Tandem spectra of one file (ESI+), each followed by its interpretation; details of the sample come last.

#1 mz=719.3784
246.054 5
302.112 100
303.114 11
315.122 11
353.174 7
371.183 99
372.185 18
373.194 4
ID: Tentative formulas, best first: C42H55O10+ 0.16. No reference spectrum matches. tR 446 s.

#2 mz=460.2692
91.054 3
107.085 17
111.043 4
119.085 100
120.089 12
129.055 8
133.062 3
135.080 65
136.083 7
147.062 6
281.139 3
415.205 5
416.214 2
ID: No formula scored well. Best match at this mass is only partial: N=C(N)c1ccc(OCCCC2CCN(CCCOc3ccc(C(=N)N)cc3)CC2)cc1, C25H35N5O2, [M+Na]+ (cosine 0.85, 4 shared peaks). tR 379 s.

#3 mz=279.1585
105.069 3
123.080 3
127.041 3
131.084 4
133.065 2
135.079 3
137.021 5
151.073 3
155.033 100 C7H7O4+
156.037 5
159.080 6 C11H11O+
163.076 6 C10H11O2+
177.091 7 C11H13O2+
187.074 8
205.086 22 C12H13O3+ (C4H10O lost)
206.090 3
211.096 16 C11H15O4+ (C5H8 lost)
212.097 2
ID: Tentatively CC(C)=CCC1=C(O)C(O)(CC=C(C)C)C(=O)CC1=O (C16H22O4, [M+H]+). tR 321 s.
Ranked candidates for C16H22O4 [M+H]+: CC(C)=CCC1=C(O)C(O)(CC=C(C)C)C(=O)CC1=O (0.53); not listed (0.47)

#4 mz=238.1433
94.066 2
108.081 2
109.064 10 C7H9O+
119.084 6 C9H11+
121.089 3
136.076 2
136.111 27 C9H14N+
137.096 5 C9H13O+
137.114 3
148.076 19 C9H10NO+ (C4H10O2 lost)
149.081 3
150.128 6 C10H16N+ (C3H4O3 lost)
162.090 3
178.122 100 C11H16NO+ (C2H4O2 lost)
179.126 9
238.143 10 C13H20NO3+ precursor
ID: Ion C13H20NO3+, likely [M+H]+ of C13H19NO3; structure open. tR 326 s.

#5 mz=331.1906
105.032 22
149.014 11
149.059 100 C9H9O2+
150.066 9
179.072 5 C10H11O3+
186.109 6
187.077 6
191.071 6 C11H11O3+
202.104 5
203.103 6 C11H16NaO2+
219.133 7 C12H20NaO2+
247.134 15 C15H19O3+ (C3H9NaO lost)
257.109 5
275.123 13 C14H20NaO4+ (C4H8 lost)
ID: Tentative composition C18H28NaO4+. tR 367 s.
Ranked candidates for C18H28O4 [M+Na]+: 2-(2-heptoxyethoxy)ethyl benzoate, CCCCCCCOCCOCCOC(=O)c1ccccc1 (0.33); not listed (0.67)

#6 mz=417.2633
177.017 12 C9H5O4+
195.031 5
219.066 100 C12H11O4+
220.069 11
273.109 9
274.112 3
275.127 37 C16H19O4+
276.131 7
277.138 3
293.136 3
ID: Ion C25H37O5+, likely [M+H]+ of C25H36O5; structure open. tR 438 s.

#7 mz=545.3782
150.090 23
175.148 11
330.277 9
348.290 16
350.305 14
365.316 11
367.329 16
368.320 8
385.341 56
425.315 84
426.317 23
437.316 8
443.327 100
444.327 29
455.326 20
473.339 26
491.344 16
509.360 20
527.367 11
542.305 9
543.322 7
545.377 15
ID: Mass differences fit H2O to 527.367, 2 H2O to 509.360, 3 H2O to 491.344, C6H12O6 to 365.316. Tentative formulas, best first: C32H53N2O3S+ 0.19. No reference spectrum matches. tR 290 s.

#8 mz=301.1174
128.057 2
129.048 3
129.068 18 C10H9+
130.073 3
134.094 2
146.056 2
154.064 3
156.080 100 C11H10N+
157.082 8
184.075 24 C12H10NO+
184.111 2
185.079 4
198.091 5 C13H12NO+
209.106 4 C14H13N2+ (C2H4O4 lost)
212.069 13 C13H10NO2+ (C3H7NO2 lost)
212.104 3
213.075 3
235.085 2
237.101 3
243.088 4
258.111 4 C15H16NO3+ (HNCO lost)
299.174 2
ID: Ion C16H17N2O4+, likely [M+H]+ of C16H16N2O4; structure open. tR 282 s.

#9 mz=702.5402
89.060 30 C4H9O2+
90.063 4
131.071 4
133.086 100 C6H13O3+
134.087 5
175.096 6 C8H15O4+
177.112 53 C8H17O4+
221.137 12 C10H21O5+
265.165 7 C12H25O6+
459.280 10 C20H43O11+
503.305 48 C22H47O12+
504.314 16
505.323 4
644.008 5
702.536 19 C35H76NO12+ precursor
ID: Tentative composition C35H76NO12+. tR 485 s.
Ranked candidates for C35H72O12 [M+NH4]+: CCCCCCCCCCCCCOCCOCCOCCOCCOCCOCCOCCOCCOCCOCCOCCO (0.26); CCCCCCCCCCCC(C)OCCOCCOCCOCCOCCOCCOCCOCCOCCOCCOCCO (in silico) (0.04); not listed (0.70)

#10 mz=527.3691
119.085 4 C9H11+
150.091 13 C9H12NO+
167.121 3
175.147 19 C13H19+
179.117 5 C10H15N2O+
241.196 3
259.204 5
301.141 4 C13H21N2O6+
330.280 13 C22H36NO+
331.279 3
347.309 4 C22H39N2O+
425.315 100 C27H41N2O2+
426.318 33
427.323 5
437.314 11 C28H41N2O2+ (H10O5 lost)
455.326 20 C28H43N2O3+ (H8O4 lost)
456.330 6
473.335 10 C28H45N2O4+ (3 H2O lost)
474.339 4
491.347 14 C28H47N2O5+ (2 H2O lost)
492.347 4
509.358 13 C28H49N2O6+ (H2O lost)
ID: Ion C28H51N2O7+, likely [M+H]+ of C28H50N2O7; structure open. tR 326 s.

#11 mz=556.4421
89.060 59 C4H9O2+
133.086 100 C6H13O3+
134.089 11
177.112 48 C8H17O4+
221.136 12 C10H21O5+
239.149 5 C10H23O6+
265.163 4
283.172 4
327.202 9 C14H31O8+
371.228 68 C16H35O9+
372.232 14
ID: [M+NH4]+ of C28H58O9; probably Octaethylene glycol monododecyl ether, CCCCCCCCCCCCOCCOCCOCCOCCOCCOCCOCCOCCO or a near isomer. Class: Organooxygen compounds. tR 465 s.
Ranked candidates for C28H58O9 [M+NH4]+: Octaethylene glycol monododecyl ether, CCCCCCCCCCCCOCCOCCOCCOCCOCCOCCOCCOCCO (0.74); not listed (0.26)

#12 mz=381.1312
127.074 4
147.081 2 C10H11O+
151.068 3
155.034 3 C7H7O4+
167.035 14 C8H7O4+
175.078 2
179.036 5 C9H7O4+
179.071 3 C10H11O3+ (piece *COCCOC(=O)c1ccccc1)
183.028 3
209.050 2
221.080 22
222.085 3
223.097 3 C12H15O4+ (piece *COCCOCCOC(=O)c1ccccc1)
239.091 32
240.095 7
275.135 3
293.137 5
294.144 2
295.144 2
311.148 14
312.151 4
381.131 100 C20H22NaO6+ precursor
ID: Likely Triethylene glycol dibenzoate, O=C(OCCOCCOCCOC(=O)c1ccccc1)c1ccccc1 (C20H22O6, [M+Na]+). This ion alone may not settle the call. tR 394 s.

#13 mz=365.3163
72.082 27 C4H10N+
91.054 14 C7H7+
105.070 34 C8H9+
119.083 28
121.100 15 C9H13+
123.079 12 C8H11O+
131.086 13 C10H11+
133.099 19
145.102 13 C11H13+
147.116 16 C11H15+
157.100 11 C12H13+
171.116 10 C13H15+
175.148 32 C13H19+
217.192 19 C11H25N2O2+
221.081 13
239.089 11
241.196 12
259.202 11
330.279 100 C22H36NO+ (H2O + NH3 lost)
331.284 24
347.302 26
348.304 10
ID: A weak lead: FA 18:3;O amide of putrescine, C22H40N2O2, [M+H]+. tR 336 s.

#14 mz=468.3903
89.060 74
133.086 100
153.089 8
177.111 24
239.146 8
283.118 9
283.174 69 C12H27O7+
284.179 9
466.537 46
ID: Ion C24H54NO7+, likely [M+NH4]+ of C24H50O7; structure open. tR 467 s.
Ranked candidates for C24H50O7 [M+NH4]+: Hexaethylene glycol monododecyl ether, CCCCCCCCCCCCOCCOCCOCCOCCOCCOCCO (0.14); CCCCCCCCCCC(C)OCCOCCOCCOCCOCCOCCO (in silico) (0.10); CC(C)CC(C)CC(CC(C)C)OCCOCCOCCOCCOCCOCCO (0.05); not listed (0.71)

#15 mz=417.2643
203.071 32 C12H11O3+
204.075 8
209.079 3
217.086 28 C13H13O3+
219.107 4
221.081 32 C12H13O4+
222.087 4
223.097 6 C12H15O4+
229.120 4
235.094 14
257.117 12 C16H17O3+
273.152 4
275.128 30 C16H19O4+
276.129 4
277.145 3
291.157 5 C17H23O4+
293.138 100 C16H21O5+
294.142 23
295.137 3
ID: Tentatively Colupox a, CC(C)=CCC1(CC=C(C)C)C(=O)C(C(=O)C(C)C)=C2OC(C(C)(C)O)CC2=C1O (C25H36O5, [M+H]+). tR 460 s.
Ranked candidates for C25H36O5 [M+H]+: Colupox a, CC(C)=CCC1(CC=C(C)C)C(=O)C(C(=O)C(C)C)=C2OC(C(C)(C)O)CC2=C1O (0.54); CC(C)=CCC1=C2OC(C(C)(C)O)CC2(CC=C(C)C)C(=O)C(C(=O)C(C)C)=C1O (0.07); Colupox b, CC(C)=CCC12CC(C(C)C)OC1=C(CC1OC1(C)C)C(O)=C(C(=O)C(C)C)C2=O (0.03); not listed (0.36)

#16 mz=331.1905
105.034 16 C7H5O+
107.085 14 C8H11+
121.101 10 C9H13+
131.085 25 C10H11+
145.100 15 C11H13+
149.059 64 C9H9O2+
149.132 22 C11H17+
153.051 12
159.079 21 C11H11O+
173.132 34 C13H17+
177.055 29 C10H9O3+
182.096 13
195.066 19 C10H11O4+
201.128 100 C14H17O+
202.132 13
207.115 11
208.098 10
225.127 24 C16H17O+
243.135 15
253.124 15 C17H17O2+ (C3H10O2 lost)
295.171 14 C20H23O2+ (2 H2O lost)
313.181 25 C20H25O3+ (H2O lost)
ID: Ion C20H27O4+, likely [M+H]+ of C20H26O4; structure open. tR 399 s.

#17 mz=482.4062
89.060 57
133.087 100
134.090 12
135.085 4
151.094 6
177.111 47
195.122 12 C8H19O5+
239.150 7 C10H23O6+
283.174 56 C12H27O7+
284.179 13
305.167 4
480.551 5
ID: Ion C25H56NO7+, likely [M+NH4]+ of C25H52O7; structure open. tR 489 s.
Ranked candidates for C25H52O7 [M+NH4]+: CCCCCCCCCCCCCOCCOCCOCCOCCOCCOCCO (0.24); CCCCCCCCCCCC(C)OCCOCCOCCOCCOCCOCCO (in silico) (0.08); not listed (0.68)

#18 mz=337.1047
121.064 4 C8H9O+
121.101 5 C9H13+
149.009 8
151.006 4
165.019 13 C8H5O4+
167.025 5
337.105 100 C18H18NaO5+ precursor
ID: Likely Diethylene glycol dibenzoate, O=C(OCCOCCOC(=O)c1ccccc1)c1ccccc1 (C18H18O5, [M+Na]+). This ion alone may not settle the call. tR 391 s.

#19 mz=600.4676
89.061 32 C4H9O2+
131.070 4
133.086 100 C6H13O3+
177.112 42 C8H17O4+
221.141 7
371.228 6 C16H35O9+
415.254 54 C18H39O10+
416.258 14
417.263 4
600.472 5 C30H66NO10+ precursor
ID: [M+NH4]+ of C30H62O10; probably Polidocanol, CCCCCCCCCCCCOCCOCCOCCOCCOCCOCCOCCOCCOCCO or a near isomer. Class: Organooxygen compounds. tR 465 s.
Ranked candidates for C30H62O10 [M+NH4]+: Polidocanol, CCCCCCCCCCCCOCCOCCOCCOCCOCCOCCOCCOCCOCCO (0.73); not listed (0.27)

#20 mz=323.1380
103.054 16 C8H7+
130.064 6 C9H8N+
131.048 100 C9H7O+
132.052 10
146.059 13 C9H8NO+
158.060 24 C10H8NO+
159.062 2
175.088 3
ID: Tentatively O=C(C=Cc1ccccc1)NCCC1(O)C(=O)Nc2ccccc21 (C19H18N2O3, [M+H]+). tR 277 s.
Ranked candidates for C19H18N2O3 [M+H]+: O=C(C=Cc1ccccc1)NCCC1(O)C(=O)Nc2ccccc21 (0.68); not listed (0.32)

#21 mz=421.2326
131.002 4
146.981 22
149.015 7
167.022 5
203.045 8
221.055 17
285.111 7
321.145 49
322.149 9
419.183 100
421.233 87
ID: [M+Na]+ of C18H39O7P: Tri(butoxyethyl)phosphate, CCCCOCCOP(=O)(OCCOCCCC)OCCOCCCC. tR 439 s.

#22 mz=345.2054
107.085 14 C8H11+
121.100 11 C9H13+
131.085 23 C10H11+
133.101 12 C10H13+
145.065 10 C10H9O+
147.115 13
149.097 17 C10H13O+
149.132 27 C11H17+
159.080 23 C11H11O+
167.033 16 C8H7O4+
173.133 40 C13H17+
191.142 22 C13H19O+
201.090 10 C13H13O2+
201.127 100 C14H17O+
202.132 15
209.084 9
219.102 15 C13H15O3+
225.124 11
243.143 10
285.152 11
309.183 12 C21H25O2+ (2 H2O lost)
327.194 24 C21H27O3+ (H2O lost)
ID: Ion C21H29O4+, likely [M+H]+ of C21H28O4; structure open. tR 285 s.
Ranked candidates for C21H30O5 [M+H-H2O]+: Isohumulone, CC(C)=CCC(=O)C1(O)C(O)=C(C(=O)CC(C)C)C(=O)C1CC=C(C)C (0.10); not listed (0.90)

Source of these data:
Source given for the study: food metagenome
Instrument: maXis
Study design: A survey of commercially available and homemade beverages (beer, wine, spirits, coffee, tea, milk, juices, soda, kombucha) profiled by untargeted LC-MS/MS for a global foodomics reference. Samples are different beverage types without designed replicates or interventions.
Preparation in this study: Standard global foodomics ethanol extraction; C18 reversed-phase UHPLC; Bruker maXis Impact QTOF, positive polarity LC-MS/MS.
Sample metadata: method: C18 RP-UHPLC, positive mode, Bruker maXis Impact; material: berliner weisse beer; extract: ethanol extraction; beverage category: wheat beer
Data set: GFOP beverage
Tags: food, beverage
Accession: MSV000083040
